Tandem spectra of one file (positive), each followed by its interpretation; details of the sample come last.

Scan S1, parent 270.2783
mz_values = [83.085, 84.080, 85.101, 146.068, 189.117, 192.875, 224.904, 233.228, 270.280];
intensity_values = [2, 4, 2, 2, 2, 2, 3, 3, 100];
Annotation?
Ion formula probably C17H36NO+. RT = 8.2 min

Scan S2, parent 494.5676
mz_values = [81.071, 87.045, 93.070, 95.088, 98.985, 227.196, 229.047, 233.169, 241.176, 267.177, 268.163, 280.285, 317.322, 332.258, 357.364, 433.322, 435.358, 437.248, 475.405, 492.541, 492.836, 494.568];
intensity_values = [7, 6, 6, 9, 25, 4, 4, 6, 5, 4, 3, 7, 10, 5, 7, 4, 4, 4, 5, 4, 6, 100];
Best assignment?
Ion formula probably C34H72N+. This scan alone may not settle the call. RT = 8.3 min

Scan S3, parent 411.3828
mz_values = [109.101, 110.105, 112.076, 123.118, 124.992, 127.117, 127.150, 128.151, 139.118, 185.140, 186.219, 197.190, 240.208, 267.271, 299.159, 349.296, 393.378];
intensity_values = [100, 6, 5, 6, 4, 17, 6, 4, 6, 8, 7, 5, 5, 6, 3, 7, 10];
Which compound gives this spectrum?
Ion formula probably C26H51O3+. (p = 0.87). RT = 8.4 min.
Candidates for C26H50O3 [M+H]+, with the chance of each: 4-(oxolan-2-yl)butan-2-yl octadecanoate, CCCCCCCCCCCCCCCCCC(=O)OC(C)CCC1CCCO1 0.14 | other 0.86
Peak assignments: 109.101 C8H13+ | 197.190 C13H25O+

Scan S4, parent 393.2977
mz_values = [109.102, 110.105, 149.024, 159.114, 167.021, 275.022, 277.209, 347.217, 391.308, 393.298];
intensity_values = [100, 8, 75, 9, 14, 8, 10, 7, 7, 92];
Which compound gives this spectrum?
Ion formula probably C24H41O4+. This scan alone may not settle the call. RT = 8.4 min

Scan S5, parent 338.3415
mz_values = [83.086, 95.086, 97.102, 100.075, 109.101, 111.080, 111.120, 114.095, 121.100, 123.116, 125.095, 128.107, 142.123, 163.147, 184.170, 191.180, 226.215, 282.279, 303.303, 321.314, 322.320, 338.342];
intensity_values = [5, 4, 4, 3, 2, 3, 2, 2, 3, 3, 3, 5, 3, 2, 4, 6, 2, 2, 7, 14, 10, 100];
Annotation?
Tentatively the lipid FA 22:1 amide (C22H43NO, [M+H]+). (p = 0.59). RT = 8.4 min.
Peak assignments: 83.086 C6H11+ | 95.086 C7H11+ | 100.075 C5H10NO+ | 109.101 C8H13+ | 111.080 C7H11O+ | 121.100 C9H13+ | 123.116 C9H15+ | 125.095 C8H13O+ | 128.107 C7H14NO+ | 142.123 C8H16NO+ | 163.147 C12H19+ | 184.170 C11H22NO+ | 226.215 C14H28NO+ | 282.279 C18H36NO+ (C4H8 lost) | 303.303 C22H39+ (H2O + NH3 lost) | 321.314 C22H41O+ (NH3 lost) | 338.342 C22H44NO+ precursor

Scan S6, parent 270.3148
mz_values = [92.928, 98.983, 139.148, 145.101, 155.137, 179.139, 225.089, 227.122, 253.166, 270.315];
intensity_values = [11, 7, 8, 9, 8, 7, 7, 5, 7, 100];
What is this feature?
Ion formula probably C18H40N+. RT = 8.4 min

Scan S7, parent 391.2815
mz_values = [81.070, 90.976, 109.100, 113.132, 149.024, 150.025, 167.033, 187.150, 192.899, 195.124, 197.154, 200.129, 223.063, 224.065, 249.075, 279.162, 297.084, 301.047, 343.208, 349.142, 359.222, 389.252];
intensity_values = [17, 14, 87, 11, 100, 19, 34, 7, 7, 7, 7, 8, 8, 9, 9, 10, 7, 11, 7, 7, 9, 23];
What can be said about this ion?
Ion formula probably C22H40NaO4+. RT = 8.4 min

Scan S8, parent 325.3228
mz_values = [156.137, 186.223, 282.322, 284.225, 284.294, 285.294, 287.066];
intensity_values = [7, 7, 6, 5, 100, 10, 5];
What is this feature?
Ion formula probably C20H41N2O+. (p = 0.86). RT = 8.5 min.
Peak assignments: 156.137 C9H18NO+ | 284.294 C18H38NO+ (C2H3N lost)

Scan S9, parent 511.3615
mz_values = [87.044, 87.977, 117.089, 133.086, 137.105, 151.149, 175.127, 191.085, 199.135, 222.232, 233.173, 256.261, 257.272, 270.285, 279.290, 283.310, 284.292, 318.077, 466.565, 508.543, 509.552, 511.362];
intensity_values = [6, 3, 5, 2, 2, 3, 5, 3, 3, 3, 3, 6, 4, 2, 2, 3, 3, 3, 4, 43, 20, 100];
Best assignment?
Ion formula probably C27H52NaO7+. Another ion of the same compound would help confirm this. RT = 8.5 min

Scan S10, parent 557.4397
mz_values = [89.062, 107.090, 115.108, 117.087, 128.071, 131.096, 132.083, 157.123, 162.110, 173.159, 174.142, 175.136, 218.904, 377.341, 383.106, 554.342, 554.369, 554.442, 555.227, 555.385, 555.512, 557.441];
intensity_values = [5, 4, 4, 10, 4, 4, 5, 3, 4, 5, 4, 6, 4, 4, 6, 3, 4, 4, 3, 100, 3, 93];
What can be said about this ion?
Ion formula probably C30H62NaO7+. Another ion of the same compound would help confirm this. RT = 8.5 min

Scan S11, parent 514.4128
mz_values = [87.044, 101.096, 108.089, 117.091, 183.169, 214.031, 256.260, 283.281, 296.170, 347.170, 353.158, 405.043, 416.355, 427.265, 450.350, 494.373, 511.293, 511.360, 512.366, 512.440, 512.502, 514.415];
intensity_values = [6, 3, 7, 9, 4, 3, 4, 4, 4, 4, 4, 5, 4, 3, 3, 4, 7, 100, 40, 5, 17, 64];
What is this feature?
By mass alone: 117.091 C6H13O2+, 87.044 C4H7O2+. RT = 8.5 min

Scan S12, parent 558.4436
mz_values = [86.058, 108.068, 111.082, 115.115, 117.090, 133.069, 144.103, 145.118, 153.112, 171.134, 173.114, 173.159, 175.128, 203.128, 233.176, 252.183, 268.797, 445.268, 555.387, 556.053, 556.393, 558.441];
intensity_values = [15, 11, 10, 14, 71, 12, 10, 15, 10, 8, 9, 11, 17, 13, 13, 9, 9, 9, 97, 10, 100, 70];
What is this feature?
By mass alone: 153.112 C7H13N4+, 144.103 C7H14NO2+. RT = 8.5 min

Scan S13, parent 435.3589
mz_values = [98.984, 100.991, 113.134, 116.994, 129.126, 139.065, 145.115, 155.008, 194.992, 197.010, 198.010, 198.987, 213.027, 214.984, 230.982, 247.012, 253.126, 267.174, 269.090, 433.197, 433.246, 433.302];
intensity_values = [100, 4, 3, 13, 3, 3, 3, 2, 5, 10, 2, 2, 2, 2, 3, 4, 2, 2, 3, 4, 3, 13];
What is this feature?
Tentatively Tris(2-ethylhexyl)phosphate, CCCCC(CC)COP(=O)(OCC(CC)CCCC)OCC(CC)CCCC or a related isomer (C24H51O4P, [M+H]+). This scan alone may not settle the call. (p = 0.51). RT = 8.6 min.
Candidates for C24H51O4P [M+H]+, with the chance of each: Tris(2-ethylhexyl)phosphate, CCCCC(CC)COP(=O)(OCC(CC)CCCC)OCC(CC)CCCC 0.27 | trioctyl phosphate, CCCCCCCCOP(=O)(OCCCCCCCC)OCCCCCCCC 0.04 | didodecyl hydrogen phosphate, CCCCCCCCCCCCOP(=O)(O)OCCCCCCCCCCCC 0.03 | other 0.66
Peak assignments: 98.984 H4O4P+

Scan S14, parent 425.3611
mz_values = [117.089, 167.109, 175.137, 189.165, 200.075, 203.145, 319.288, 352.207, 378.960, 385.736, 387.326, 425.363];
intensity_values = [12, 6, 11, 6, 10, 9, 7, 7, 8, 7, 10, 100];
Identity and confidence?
Ion formula probably C26H49O4+. This scan alone may not settle the call. RT = 8.6 min

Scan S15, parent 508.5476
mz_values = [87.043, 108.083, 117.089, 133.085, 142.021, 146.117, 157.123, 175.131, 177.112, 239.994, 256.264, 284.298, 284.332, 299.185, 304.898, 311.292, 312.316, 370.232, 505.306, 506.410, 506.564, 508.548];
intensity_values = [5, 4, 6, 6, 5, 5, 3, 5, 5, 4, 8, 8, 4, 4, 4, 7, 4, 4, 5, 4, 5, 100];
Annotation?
Ion formula probably C34H70NO+. This scan alone may not settle the call. RT = 8.6 min

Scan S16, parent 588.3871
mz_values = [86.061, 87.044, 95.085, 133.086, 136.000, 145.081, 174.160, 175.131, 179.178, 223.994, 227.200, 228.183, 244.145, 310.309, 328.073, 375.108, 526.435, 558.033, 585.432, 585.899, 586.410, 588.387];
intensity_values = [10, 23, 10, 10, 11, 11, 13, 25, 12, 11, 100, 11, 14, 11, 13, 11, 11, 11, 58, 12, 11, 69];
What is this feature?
By mass alone: 174.160 C8H20N3O+, 133.086 C6H13O3+, 95.085 C7H11+, 87.044 C4H7O2+, 86.061 C4H8NO+. RT = 8.6 min

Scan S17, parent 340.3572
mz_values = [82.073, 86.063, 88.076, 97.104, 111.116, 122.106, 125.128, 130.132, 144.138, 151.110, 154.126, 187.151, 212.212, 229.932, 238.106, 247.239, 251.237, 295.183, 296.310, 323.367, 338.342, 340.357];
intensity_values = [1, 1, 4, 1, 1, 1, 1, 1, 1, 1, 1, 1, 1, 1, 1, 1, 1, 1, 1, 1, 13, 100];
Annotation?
Ion formula probably C22H46NO+. RT = 8.6 min

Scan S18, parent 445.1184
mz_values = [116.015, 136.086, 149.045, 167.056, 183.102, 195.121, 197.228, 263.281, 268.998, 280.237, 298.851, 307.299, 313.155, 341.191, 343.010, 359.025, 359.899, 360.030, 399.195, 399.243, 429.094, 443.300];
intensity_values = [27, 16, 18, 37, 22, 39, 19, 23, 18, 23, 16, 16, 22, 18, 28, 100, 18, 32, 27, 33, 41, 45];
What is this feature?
Ion formula probably C20H26KN2O5S+. This scan alone may not settle the call. RT = 8.6 min

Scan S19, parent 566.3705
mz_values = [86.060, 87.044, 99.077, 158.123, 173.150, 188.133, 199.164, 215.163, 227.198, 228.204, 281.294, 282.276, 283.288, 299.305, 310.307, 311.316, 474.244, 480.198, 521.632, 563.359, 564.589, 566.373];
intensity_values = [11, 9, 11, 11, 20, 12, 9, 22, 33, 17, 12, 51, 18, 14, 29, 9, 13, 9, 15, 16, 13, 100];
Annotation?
By mass alone: 87.044 C4H7O2+, 86.060 C4H8NO+. RT = 8.6 min

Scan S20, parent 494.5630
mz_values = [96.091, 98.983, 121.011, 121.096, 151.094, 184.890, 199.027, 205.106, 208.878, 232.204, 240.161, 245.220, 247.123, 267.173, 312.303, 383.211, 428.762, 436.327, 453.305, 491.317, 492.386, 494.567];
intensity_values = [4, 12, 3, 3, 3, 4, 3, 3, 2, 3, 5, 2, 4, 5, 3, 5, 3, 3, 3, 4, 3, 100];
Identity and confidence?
Ion formula probably C34H72N+. This scan alone may not settle the call. RT = 8.7 min

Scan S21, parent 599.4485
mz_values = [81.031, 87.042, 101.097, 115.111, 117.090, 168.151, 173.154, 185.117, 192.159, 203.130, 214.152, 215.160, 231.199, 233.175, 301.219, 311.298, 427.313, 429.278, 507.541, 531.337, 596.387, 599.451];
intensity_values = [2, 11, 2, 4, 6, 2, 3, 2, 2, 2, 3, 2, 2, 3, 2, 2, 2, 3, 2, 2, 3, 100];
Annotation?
Ion formula probably C34H63O8+. This scan alone may not settle the call. RT = 8.7 min

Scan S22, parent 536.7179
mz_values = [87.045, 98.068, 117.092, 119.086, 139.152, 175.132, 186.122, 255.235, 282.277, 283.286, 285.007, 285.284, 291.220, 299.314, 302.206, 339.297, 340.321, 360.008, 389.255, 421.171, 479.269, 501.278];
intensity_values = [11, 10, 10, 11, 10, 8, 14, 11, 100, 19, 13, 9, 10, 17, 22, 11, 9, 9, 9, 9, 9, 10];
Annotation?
By mass alone: 119.086 C9H11+, 87.045 C4H7O2+. RT = 8.7 min

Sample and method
Sample origin: Homo sapiens
MS platform: maXis
Study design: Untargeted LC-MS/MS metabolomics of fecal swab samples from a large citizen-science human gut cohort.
Material: feces
Extract: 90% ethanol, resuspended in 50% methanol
Clinical group: unhealthy (not otherwise specified)
Title: AmericanGut3K dataset
